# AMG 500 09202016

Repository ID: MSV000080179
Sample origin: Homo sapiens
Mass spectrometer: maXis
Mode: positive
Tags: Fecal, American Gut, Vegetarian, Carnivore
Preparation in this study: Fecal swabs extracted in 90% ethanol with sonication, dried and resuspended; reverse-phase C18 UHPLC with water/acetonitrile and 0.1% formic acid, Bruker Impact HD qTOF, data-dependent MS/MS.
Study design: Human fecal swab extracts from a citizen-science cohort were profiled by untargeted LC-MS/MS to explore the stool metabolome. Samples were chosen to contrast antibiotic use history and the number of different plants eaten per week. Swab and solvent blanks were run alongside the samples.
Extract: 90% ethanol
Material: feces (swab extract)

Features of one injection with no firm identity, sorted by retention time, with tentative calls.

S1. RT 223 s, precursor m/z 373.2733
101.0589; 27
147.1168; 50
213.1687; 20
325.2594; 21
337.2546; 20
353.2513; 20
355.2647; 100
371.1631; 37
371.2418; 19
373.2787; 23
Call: Tentative composition C24H37O3+.

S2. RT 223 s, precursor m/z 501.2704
107.0848; 7 [C8H11+]
117.0699; 7 [C9H9+]
119.0863; 7 [C9H11+]
131.0863; 12 [C10H11+]
145.1015; 17 [C11H13+]
147.1163; 7 [C11H15+]
159.1172; 9 [C12H15+]
201.1646; 100 [C15H21+]
202.1684; 13
371.2588; 9 [C24H35O3+]
Call: C25H41O10+; most likely C25H40O10 as [M+H]+. No structure assigned. Estimated probability 0.80.

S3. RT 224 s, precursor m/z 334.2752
80.0491; 18 [C5H6N+]
83.0873; 2
93.0697; 2 [C7H9+]
99.0455; 1
106.0512; 1
171.1000; 2
171.1360; 3
297.1616; 2
332.2855; 2
334.2736; 100 [precursor]
Call: C21H36NO2+; most likely C21H35NO2 as [M+H]+. No structure assigned. Estimated probability 0.71.

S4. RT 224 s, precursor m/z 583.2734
117.0702; 6 [C9H9+]
131.0865; 6 [C10H11+]
145.1032; 9
159.1158; 6 [C12H15+]
201.1646; 11 [C15H21+]
343.1895; 4 [C19H28NaO4+]
463.2325; 4
523.2505; 13 [C25H40NaO10+]
581.2909; 12
583.2728; 100 [precursor]
Call: Tentative composition C27H44NaO12+. This scan alone may not settle the call. Estimated probability 0.82.

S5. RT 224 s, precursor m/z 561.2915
91.0530; 4 [C7H7+]
107.0857; 7 [C8H11+]
117.0698; 11 [C9H9+]
119.0860; 9 [C9H11+]
131.0856; 6 [C10H11+]
145.1022; 15
159.1167; 10 [C12H15+]
201.1648; 100 [C15H21+]
202.1692; 13
261.1862; 7 [C17H25O2+]
Call: Tentative composition C27H45O12+. Another ion of the same compound would help confirm this. Estimated probability 0.51.

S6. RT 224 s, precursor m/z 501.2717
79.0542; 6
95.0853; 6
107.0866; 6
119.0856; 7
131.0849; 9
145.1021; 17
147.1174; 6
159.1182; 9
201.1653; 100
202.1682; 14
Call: C25H41O10+; most likely C25H40O10 as [M+H]+. No structure assigned.

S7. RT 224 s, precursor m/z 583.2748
95.0856; 6 [C7H11+]
117.0703; 5 [C9H9+]
131.0872; 6
145.1020; 8 [C11H13+]
159.1198; 6
201.1638; 14 [C15H21+]
343.1940; 4 [C14H31O9+]
523.2551; 16 [C27H39O10+]
581.3021; 11
583.2742; 100 [precursor]
Call: Tentative composition C27H44NaO12+. This scan alone may not settle the call. Estimated probability 0.81.

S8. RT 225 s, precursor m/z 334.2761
79.0555; 3
80.0499; 23 [C5H6N+]
81.0549; 3
81.0709; 5 [C6H9+]
83.0847; 3 [C6H11+]
89.0574; 2
153.1103; 2
156.0891; 2
314.2661; 3
334.2762; 100 [precursor]
Call: Tentative composition C21H36NO2+. This scan alone may not settle the call. Estimated probability 0.80.

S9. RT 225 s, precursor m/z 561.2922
95.0859; 11 [C7H11+]
105.0698; 6 [C8H9+]
107.0868; 8
117.0699; 13 [C9H9+]
131.0857; 14 [C10H11+]
145.1019; 19 [C11H13+]
159.1171; 8 [C12H15+]
201.1644; 100 [C15H21+]
202.1692; 17
261.1849; 8 [C17H25O2+]
Call: Tentative composition C27H45O12+. Another ion of the same compound would help confirm this. Estimated probability 0.64.

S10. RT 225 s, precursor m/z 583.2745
93.0690; 6 [C7H9+]
117.0700; 6 [C9H9+]
131.0828; 5
145.1016; 8 [C11H13+]
159.1179; 7
201.1622; 12
463.2284; 4 [C23H36NaO8+]
523.2563; 19 [C27H39O10+]
581.2866; 12
583.2730; 100 [precursor]
Call: Tentative composition C27H44NaO12+. This scan alone may not settle the call. Estimated probability 0.84.

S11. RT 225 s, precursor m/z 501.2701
95.0863; 9 [C7H11+]
109.1005; 6 [C8H13+]
117.0696; 12 [C9H9+]
119.0851; 7 [C9H11+]
131.0855; 14 [C10H11+]
145.1019; 17 [C11H13+]
159.1153; 7
201.1638; 100 [C15H21+]
202.1690; 16
261.1852; 7 [C17H25O2+]
Call: C25H41O10+; most likely C25H40O10 as [M+H]+. No structure assigned. Estimated probability 0.80.

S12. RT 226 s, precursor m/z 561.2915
95.0850; 7 [C7H11+]
117.0712; 11
119.0856; 9 [C9H11+]
131.0846; 14 [C10H11+]
145.1013; 19 [C11H13+]
159.1166; 6 [C12H15+]
201.1644; 100 [C15H21+]
202.1695; 17
259.2079; 7
261.1846; 13 [C17H25O2+]
Call: Tentative composition C27H45O12+. Another ion of the same compound would help confirm this. Estimated probability 0.54.

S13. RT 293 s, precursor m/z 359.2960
81.0692; 20 [C6H9+]
95.0856; 21 [C7H11+]
109.1020; 14 [C8H13+]
121.1019; 19 [C9H13+]
135.1173; 33 [C10H15+]
149.1339; 38
163.1492; 21
177.1643; 14 [C13H21+]
195.1386; 22 [C12H19O2+]
359.2969; 100 [precursor]
Call: [M+H-H2O]+ of C24H40O3; best candidate, uncertain: Lithocholic acid, CC(CCC(=O)O)C1CCC2C3CCC4CC(O)CCC4(C)C3CCC12C. Likely class: Steroids and steroid derivatives. Estimated probability 0.52.
Chance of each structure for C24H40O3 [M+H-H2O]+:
52% Lithocholic acid, CC(CCC(=O)O)C1CCC2C3CCC4CC(O)CCC4(C)C3CCC12C
4% CC(CCC(=O)O)C1CCC2C3CCC4(O)CCCCC4(C)C3CCC12C
4% CC(CCC(=O)O)C1CCC2C3CCC4CCCC(O)C4(C)C3CCC12C
40% other

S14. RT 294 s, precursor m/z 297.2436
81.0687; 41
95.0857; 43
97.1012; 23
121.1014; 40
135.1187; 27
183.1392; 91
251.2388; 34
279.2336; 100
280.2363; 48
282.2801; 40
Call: C18H33O3+; most likely C18H32O3 as [M+H]+. No structure assigned.

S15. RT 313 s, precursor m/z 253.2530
81.0714; 19
95.0849; 9 [C7H11+]
97.1006; 9 [C7H13+]
109.1011; 11 [C8H13+]
111.1156; 7 [C8H15+]
137.1341; 11
141.1268; 100 [C9H17O+]
151.1523; 8
235.2458; 11
253.2524; 44 [precursor]
Call: C17H33O+; most likely C17H32O as [M+H]+. No structure assigned. This scan alone may not settle the call. Estimated probability 0.73.

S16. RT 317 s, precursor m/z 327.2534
79.0540; 14 [C6H7+]
81.0691; 58 [C6H9+]
95.0854; 100 [C7H11+]
109.1012; 44 [C8H13+]
123.1161; 15 [C9H15+]
137.1331; 43 [C10H17+]
207.2082; 35
208.2131; 16
247.2414; 12 [C18H31+]
308.2929; 12
Call: C19H35O4+; most likely C19H34O4 as [M+H]+. No structure assigned. Estimated probability 0.70.

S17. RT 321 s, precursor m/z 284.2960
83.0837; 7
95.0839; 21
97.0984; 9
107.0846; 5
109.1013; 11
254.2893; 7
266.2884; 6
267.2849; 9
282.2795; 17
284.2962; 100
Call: C18H38NO+; most likely C18H37NO as [M+H]+. No structure assigned.

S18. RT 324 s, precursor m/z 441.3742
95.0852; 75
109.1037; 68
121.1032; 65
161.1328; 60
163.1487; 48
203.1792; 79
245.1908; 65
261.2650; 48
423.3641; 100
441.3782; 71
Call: Neutral losses: H2O to 423.3641. Ranked ion formulas (unconfirmed): C30H49O2+ (49% of fragment height). Under C30H49O2+: fragments: 423.3641 C30H47O+, 245.1908 C17H25O+, 203.1792 C15H23+, 163.1487 C12H19+, 161.1328 C12H17+, 95.0852 C7H11+. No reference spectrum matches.

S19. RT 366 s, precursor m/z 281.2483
81.0693; 33 [C6H9+]
83.0846; 65 [C6H11+]
95.0841; 40
97.1017; 100 [C7H13+]
109.1014; 61 [C8H13+]
111.1169; 65 [C8H15+]
121.0998; 33
133.1001; 37 [C10H13+]
245.2257; 59 [C18H29+]
263.2368; 63 [C18H31O+]
Call: C18H33O2+; most likely C18H32O2 as [M+H]+. No structure assigned. Likely class: Fatty Acyls. Estimated probability 0.82.

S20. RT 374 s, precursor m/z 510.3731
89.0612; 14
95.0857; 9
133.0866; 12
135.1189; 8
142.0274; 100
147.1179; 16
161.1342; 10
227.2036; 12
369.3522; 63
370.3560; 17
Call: Tentative composition C29H53NO4P+. This scan alone may not settle the call.

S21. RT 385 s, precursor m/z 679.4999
171.1387; 91 [C10H19O2+]
172.1421; 10
227.2016; 100 [C14H27O2+]
228.2053; 14
311.2965; 8
Call: [M+H]+ of C36H70O11; probably CCCCCCCCCCCC(=O)OCCOCCOCCOCCOCCOCCOCCOCCOC(=O)CCCCCCC or a near isomer. Estimated probability 0.74.
Chance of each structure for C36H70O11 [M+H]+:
74% CCCCCCCCCCCC(=O)OCCOCCOCCOCCOCCOCCOCCOCCOC(=O)CCCCCCC
26% other

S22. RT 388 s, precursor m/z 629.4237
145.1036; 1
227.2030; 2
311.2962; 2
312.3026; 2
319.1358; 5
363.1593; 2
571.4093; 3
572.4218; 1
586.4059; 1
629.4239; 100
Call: Ion formula C32H62NaO10+; adduct and structure open. This scan alone may not settle the call.

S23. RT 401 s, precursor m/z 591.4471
171.1382; 83 [C10H19O2+]
172.1422; 9
199.1694; 5 [C12H23O2+]
227.2010; 100 [C14H27O2+]
228.2046; 12
Call: [M+H]+ of C32H62O9; probably CCCCCCCCCCCC(=O)OCCOCCOCCOCCOCCOCCOC(=O)CCCCCCC or a near isomer. Estimated probability 0.73.
Chance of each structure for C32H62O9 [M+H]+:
73% CCCCCCCCCCCC(=O)OCCOCCOCCOCCOCCOCCOC(=O)CCCCCCC
3% CCCCCCCCCCCC(=O)OCCOCCOCCOCCOCCOCCOC(=O)C(CC)CCCC
24% other

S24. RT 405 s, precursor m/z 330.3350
81.0704; 11 [C6H9+]
95.0905; 12
107.0710; 14
141.1608; 11
268.2971; 10
282.3135; 21 [C19H40N+]
312.3243; 100 [C20H42NO+]
313.3281; 9
328.3192; 9
330.3389; 37 [precursor]
Call: Tentative composition C20H44NO2+. Estimated probability 0.53.

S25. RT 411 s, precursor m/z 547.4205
171.1382; 92 [C10H19O2+]
172.1431; 7
227.2008; 100 [C14H27O2+]
228.2043; 15
Call: [M+H]+ of C30H58O8; a weak lead is CCCCCCCCCCCC(=O)OCCOCCOCCOCCOCCOC(=O)CCCCCCC or something close to it. Likely class: Glycerolipids. Estimated probability 0.70.
Chance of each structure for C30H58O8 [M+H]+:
70% CCCCCCCCCCCC(=O)OCCOCCOCCOCCOCCOC(=O)CCCCCCC
8% CCCCCCCCCCCC(=O)OCCOCCOCCOCCOCCOC(=O)C(CC)CCCC
22% other

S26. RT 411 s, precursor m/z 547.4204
171.1382; 95 [C10H19O2+]
172.1419; 9
227.2012; 100 [C14H27O2+]
228.2040; 15
Call: [M+H]+ of C30H58O8; a weak lead is CCCCCCCCCCCC(=O)OCCOCCOCCOCCOCCOC(=O)CCCCCCC or something close to it. Likely class: Glycerolipids. Estimated probability 0.70.
Chance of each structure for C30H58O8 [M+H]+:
70% CCCCCCCCCCCC(=O)OCCOCCOCCOCCOCCOC(=O)CCCCCCC
8% CCCCCCCCCCCC(=O)OCCOCCOCCOCCOCCOC(=O)C(CC)CCCC
22% other

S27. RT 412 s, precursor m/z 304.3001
78.0359; 3
80.0488; 30 [C5H6N+]
161.1282; 2
202.1218; 2
212.2452; 2
241.2695; 2
242.1630; 2
286.2137; 2
302.2436; 2
304.3015; 100 [precursor]
Call: [M]+ of C21H38N; a weak lead is Cetylpyridinium, CCCCCCCCCCCCCCCC[n+]1ccccc1 or something close to it. Likely class: Pyridines and derivatives. Estimated probability 0.55.
Chance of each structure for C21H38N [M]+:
33% Cetylpyridinium, CCCCCCCCCCCCCCCC[n+]1ccccc1
4% 1-(3-methylpentadecyl)pyridin-1-ium, CCCCCCCCCCCCC(C)CC[n+]1ccccc1
4% 1-[(4S)-4-methylpentadecyl]pyridin-1-ium, CCCCCCCCCCCC(C)CCC[n+]1ccccc1
59% other

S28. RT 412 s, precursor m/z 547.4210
171.1385; 76 [C10H19O2+]
172.1396; 8
227.2011; 100 [C14H27O2+]
228.2058; 16
255.2317; 6 [C16H31O2+]
Call: [M+H]+ of C30H58O8; a weak lead is CCCCCCCCCCCC(=O)OCCOCCOCCOCCOCCOC(=O)CCCCCCC or something close to it. Likely class: Glycerolipids. Estimated probability 0.69.
Chance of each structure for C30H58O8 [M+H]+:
69% CCCCCCCCCCCC(=O)OCCOCCOCCOCCOCCOC(=O)CCCCCCC
8% CCCCCCCCCCCC(=O)OCCOCCOCCOCCOCCOC(=O)C(CC)CCCC
23% other

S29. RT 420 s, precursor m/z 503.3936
171.1383; 98 [C10H19O2+]
172.1420; 7
199.1710; 7
227.2017; 100 [C14H27O2+]
228.2054; 16
Call: [M+H]+ of C28H54O7; a weak lead is CCCCCCCCCCCC(=O)OCCOCCOCCOCCOC(=O)CCCCCCC or something close to it. Estimated probability 0.67.
Chance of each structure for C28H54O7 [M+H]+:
67% CCCCCCCCCCCC(=O)OCCOCCOCCOCCOC(=O)CCCCCCC
33% other

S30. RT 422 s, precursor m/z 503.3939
171.1384; 76 [C10H19O2+]
172.1415; 10
227.2009; 100 [C14H27O2+]
228.2070; 11
Call: [M+H]+ of C28H54O7; a weak lead is CCCCCCCCCCCC(=O)OCCOCCOCCOCCOC(=O)CCCCCCC or something close to it. Estimated probability 0.67.
Chance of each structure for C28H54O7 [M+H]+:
67% CCCCCCCCCCCC(=O)OCCOCCOCCOCCOC(=O)CCCCCCC
33% other
